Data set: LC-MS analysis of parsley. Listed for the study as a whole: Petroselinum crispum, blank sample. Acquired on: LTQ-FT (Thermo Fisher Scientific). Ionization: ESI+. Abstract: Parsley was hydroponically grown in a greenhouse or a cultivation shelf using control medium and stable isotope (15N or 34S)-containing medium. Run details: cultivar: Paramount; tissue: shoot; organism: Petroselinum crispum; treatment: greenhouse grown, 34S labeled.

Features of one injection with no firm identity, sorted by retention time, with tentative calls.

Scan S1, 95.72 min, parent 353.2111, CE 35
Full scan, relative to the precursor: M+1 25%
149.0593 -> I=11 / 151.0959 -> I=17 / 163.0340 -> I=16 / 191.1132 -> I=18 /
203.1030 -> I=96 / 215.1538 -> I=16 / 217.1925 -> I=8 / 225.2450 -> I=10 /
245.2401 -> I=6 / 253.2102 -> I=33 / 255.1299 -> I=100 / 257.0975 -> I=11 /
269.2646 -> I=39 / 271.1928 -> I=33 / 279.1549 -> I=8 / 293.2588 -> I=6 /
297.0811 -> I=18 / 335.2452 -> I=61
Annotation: The ion is C23H29O3+. Another ion of the same compound would help confirm this. Much of the strong signal is not assigned to this ion.

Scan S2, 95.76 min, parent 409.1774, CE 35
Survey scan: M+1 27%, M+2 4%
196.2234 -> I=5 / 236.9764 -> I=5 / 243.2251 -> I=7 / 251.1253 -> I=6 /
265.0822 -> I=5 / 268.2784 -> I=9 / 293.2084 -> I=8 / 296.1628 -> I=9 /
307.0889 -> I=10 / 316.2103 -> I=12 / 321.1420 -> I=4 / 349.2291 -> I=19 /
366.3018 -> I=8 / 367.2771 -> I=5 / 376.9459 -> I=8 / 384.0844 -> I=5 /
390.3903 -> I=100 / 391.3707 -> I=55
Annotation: Tentative composition C23H30KO4+. Another ion of the same compound would help confirm this. Much of the strong signal is not assigned to this ion.

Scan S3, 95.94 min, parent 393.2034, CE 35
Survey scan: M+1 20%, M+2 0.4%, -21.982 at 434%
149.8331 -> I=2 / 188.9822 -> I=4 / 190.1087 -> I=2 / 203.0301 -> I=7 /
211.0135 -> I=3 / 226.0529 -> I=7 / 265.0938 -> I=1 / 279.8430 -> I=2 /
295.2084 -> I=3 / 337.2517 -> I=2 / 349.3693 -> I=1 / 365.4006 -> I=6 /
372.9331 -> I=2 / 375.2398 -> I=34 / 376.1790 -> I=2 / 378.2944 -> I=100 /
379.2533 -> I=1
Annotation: The ion is C23H30NaO4+. Another ion of the same compound would help confirm this. Much of the strong signal is not assigned to this ion.

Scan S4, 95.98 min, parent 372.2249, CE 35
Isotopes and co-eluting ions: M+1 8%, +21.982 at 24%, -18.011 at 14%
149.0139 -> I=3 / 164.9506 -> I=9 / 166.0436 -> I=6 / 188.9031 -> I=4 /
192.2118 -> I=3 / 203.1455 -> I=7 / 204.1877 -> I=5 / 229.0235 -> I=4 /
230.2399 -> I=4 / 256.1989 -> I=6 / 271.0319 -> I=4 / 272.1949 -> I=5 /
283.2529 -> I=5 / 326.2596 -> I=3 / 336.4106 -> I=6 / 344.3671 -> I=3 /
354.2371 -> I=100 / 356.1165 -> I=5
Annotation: The ion is C23H31O4+. What was isolated is the M+1 isotope of that ion.

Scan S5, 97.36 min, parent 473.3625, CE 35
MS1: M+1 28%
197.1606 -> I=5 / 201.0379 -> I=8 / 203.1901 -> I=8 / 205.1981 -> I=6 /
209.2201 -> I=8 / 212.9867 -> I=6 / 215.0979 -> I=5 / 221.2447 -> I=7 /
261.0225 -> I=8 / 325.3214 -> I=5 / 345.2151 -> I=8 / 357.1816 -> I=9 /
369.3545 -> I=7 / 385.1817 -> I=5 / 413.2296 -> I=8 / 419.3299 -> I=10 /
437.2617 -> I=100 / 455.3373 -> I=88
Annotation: Tentative composition C30H49O4+. Much of the strong signal is not assigned to this ion.

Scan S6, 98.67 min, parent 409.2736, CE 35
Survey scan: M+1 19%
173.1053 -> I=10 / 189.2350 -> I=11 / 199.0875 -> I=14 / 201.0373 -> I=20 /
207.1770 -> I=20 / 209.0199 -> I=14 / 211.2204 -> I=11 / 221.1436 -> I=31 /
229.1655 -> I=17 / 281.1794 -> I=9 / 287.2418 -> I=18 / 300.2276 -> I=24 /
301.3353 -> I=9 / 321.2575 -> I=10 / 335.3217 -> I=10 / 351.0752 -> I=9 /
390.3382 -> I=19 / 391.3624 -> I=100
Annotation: Tentative composition C27H37O3+. A better scan would help confirm this. Much of the strong signal is not assigned to this ion.

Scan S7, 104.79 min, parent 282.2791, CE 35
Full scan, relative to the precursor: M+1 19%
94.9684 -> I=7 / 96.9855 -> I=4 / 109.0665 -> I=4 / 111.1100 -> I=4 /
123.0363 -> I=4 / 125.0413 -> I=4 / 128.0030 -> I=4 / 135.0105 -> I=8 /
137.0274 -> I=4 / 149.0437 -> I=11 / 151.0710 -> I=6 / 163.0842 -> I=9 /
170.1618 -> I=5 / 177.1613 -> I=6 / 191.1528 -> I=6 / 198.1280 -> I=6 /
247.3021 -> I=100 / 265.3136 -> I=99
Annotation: Tentative composition C18H36NO+. Much of the strong signal is not assigned to this ion.

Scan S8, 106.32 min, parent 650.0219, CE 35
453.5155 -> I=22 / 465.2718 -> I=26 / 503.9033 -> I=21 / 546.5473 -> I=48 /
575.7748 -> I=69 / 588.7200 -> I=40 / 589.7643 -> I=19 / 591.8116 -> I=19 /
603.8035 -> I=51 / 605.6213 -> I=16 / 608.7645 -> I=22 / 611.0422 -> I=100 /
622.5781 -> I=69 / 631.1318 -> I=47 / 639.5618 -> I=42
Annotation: Reads as inorganic or metal-containing ion. (p = 0.65) The spectrum may be mixed.

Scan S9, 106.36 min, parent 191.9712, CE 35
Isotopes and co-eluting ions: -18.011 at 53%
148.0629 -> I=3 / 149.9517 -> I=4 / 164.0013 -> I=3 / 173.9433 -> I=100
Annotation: Reads as inorganic or metal-containing ion. (p = 0.65)

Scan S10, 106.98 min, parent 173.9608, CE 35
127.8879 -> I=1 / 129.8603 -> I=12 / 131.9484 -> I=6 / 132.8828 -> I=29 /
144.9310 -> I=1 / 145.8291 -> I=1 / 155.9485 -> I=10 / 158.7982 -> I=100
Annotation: Reads as inorganic or metal-containing ion. (p = 0.65)
